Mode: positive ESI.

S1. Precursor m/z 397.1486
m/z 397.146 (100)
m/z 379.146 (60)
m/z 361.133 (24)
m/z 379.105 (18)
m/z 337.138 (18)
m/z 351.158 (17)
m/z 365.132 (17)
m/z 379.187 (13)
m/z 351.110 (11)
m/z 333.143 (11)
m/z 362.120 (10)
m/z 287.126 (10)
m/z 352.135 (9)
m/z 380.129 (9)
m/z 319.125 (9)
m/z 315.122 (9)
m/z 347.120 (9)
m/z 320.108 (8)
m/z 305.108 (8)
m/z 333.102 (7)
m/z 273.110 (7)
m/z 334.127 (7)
Reads as metal adduct ion. Estimated probability 0.71. Retention 3.1 min.

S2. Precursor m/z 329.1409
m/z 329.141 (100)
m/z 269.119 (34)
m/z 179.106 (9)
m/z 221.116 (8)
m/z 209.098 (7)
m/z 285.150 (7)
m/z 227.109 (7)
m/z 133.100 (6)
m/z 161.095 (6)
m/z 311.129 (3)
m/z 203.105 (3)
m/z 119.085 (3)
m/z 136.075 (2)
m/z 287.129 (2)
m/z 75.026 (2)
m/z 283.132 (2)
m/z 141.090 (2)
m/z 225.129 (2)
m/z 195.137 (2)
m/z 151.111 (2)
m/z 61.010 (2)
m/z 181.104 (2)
Neutral losses: CO2 to 285.150, C2H4O2 to 269.119. Candidate ion formulas, none certain: C16H25O5S+ (90% of fragment height). If right, neutral C16H24O5S, [M+H]+. If C16H25O5S+: fragments: 311.129 C16H23O4S+, 287.129 C14H23O4S+, 285.150 C15H25O3S+, 269.119 C14H21O3S+, 227.109 C12H19O2S+, 225.129 C13H21OS+, 221.116 C13H17O3+, 209.098 C12H17OS+, 203.105 C13H15O2+, 195.137 C12H19O2+, 181.104 C11H17S+, 179.106 C11H15O2+, 161.095 C11H13O+, 151.111 C10H15O+, 141.090 C8H13O2+, 133.100 C10H13+, 119.085 C9H11+, 75.026 C3H7S+, 61.010 C2H5S+. Retention 3.1 min.

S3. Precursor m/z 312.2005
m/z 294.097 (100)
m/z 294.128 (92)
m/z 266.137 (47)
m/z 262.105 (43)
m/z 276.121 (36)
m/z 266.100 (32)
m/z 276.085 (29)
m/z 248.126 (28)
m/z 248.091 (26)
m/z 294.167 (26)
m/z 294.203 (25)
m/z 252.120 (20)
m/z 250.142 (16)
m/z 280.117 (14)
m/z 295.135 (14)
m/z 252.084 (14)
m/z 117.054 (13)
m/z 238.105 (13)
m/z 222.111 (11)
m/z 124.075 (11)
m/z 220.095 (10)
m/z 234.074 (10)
Ion formula C13H30NO7+; adduct and structure open. This scan alone may not settle the call. Retention 3.0 min.

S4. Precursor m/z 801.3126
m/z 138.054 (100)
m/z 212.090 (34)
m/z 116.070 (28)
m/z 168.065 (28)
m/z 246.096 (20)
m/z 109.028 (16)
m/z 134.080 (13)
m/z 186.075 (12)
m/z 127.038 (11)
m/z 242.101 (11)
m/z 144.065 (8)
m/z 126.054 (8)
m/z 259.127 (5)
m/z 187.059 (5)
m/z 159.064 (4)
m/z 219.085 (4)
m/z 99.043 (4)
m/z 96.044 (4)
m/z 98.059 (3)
Tentative composition C32H53N2O21+. Estimated probability 0.65. Retention 2.9 min.
Assigned peaks: 109.028 C6H5O2+; 116.070 C5H10NO2+; 126.054 C6H8NO2+; 127.038 C6H7O3+; 134.080 C5H12NO3+; 138.054 C7H8NO2+; 144.065 C6H10NO3+; 159.064 C7H11O4+; 168.065 C8H10NO3+; 186.075 C8H12NO4+; 187.059 C8H11O5+; 212.090 C10H14NO4+; 242.101 C11H16NO5+; 246.096 C10H16NO6+; 259.127 C11H19N2O5+

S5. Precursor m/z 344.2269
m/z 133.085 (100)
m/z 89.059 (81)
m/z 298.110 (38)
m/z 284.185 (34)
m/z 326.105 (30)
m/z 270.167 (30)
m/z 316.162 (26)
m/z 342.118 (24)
[M+NH4]+ of C14H30O8, probably heptaethylene glycol, OCCOCCOCCOCCOCCOCCOCCO. Retention 3.0 min.

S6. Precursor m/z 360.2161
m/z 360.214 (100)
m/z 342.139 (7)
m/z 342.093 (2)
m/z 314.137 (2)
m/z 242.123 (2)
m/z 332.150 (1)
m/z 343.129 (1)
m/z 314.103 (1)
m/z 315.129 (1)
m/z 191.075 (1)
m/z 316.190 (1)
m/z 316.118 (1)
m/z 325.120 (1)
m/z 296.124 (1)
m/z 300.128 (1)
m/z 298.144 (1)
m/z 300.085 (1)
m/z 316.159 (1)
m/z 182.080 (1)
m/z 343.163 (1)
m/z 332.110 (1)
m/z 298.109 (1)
No annotation. Retention 3.2 min.

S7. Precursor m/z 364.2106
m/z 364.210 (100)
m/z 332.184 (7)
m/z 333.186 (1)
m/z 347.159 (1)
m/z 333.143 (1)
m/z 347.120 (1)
Tentative composition C20H30NO5+. Estimated probability 0.68. Retention 3.1 min.
Assigned peaks: 332.184 C19H26NO4+ loss of CH4O; 364.210 C20H30NO5+ precursor

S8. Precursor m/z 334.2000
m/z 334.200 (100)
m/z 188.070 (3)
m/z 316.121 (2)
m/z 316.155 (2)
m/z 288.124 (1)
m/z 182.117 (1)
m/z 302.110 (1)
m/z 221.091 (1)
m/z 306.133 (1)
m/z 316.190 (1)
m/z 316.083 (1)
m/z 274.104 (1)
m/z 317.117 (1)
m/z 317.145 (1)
Tentatively Drotebanol, COc1ccc2c(c1OC)C13CCN(C)C(C2)C1(O)CCC(O)C3 (C19H27NO4, [M+H]+). Retention 3.0 min.

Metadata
Source given for the study: environmental samples
Acquired on: LTQ Orbitrap Elite
Study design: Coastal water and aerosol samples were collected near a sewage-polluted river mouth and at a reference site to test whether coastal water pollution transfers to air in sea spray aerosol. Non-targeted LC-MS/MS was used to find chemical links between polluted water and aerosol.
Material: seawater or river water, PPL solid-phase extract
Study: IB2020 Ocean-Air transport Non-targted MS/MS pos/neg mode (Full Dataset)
